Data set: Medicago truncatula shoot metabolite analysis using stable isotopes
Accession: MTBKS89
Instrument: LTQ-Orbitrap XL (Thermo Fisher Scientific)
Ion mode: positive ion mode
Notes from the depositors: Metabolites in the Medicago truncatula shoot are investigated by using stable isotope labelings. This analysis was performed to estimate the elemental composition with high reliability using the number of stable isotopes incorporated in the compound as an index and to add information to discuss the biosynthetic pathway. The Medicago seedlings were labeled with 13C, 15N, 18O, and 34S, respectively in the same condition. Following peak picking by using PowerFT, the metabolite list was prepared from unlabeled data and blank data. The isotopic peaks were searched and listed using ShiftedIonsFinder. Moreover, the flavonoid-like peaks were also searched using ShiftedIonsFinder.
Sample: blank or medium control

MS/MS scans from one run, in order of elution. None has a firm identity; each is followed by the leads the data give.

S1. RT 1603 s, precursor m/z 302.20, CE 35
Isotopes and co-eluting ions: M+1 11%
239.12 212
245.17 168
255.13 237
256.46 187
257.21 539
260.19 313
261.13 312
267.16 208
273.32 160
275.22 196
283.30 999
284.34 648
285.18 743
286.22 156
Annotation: Ion formula probably C15H28NO5+. The call may need more than this one scan.

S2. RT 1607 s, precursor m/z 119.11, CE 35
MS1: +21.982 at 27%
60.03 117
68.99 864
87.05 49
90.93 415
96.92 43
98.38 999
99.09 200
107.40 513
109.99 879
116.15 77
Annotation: Ion formula probably C6H15O2+. The call may need more than this one scan.

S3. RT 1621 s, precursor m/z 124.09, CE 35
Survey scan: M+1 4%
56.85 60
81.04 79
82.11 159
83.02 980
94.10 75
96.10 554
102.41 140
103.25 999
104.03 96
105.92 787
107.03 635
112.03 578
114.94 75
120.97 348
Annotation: Ion formula probably C6H10N3+. The call may need more than this one scan.
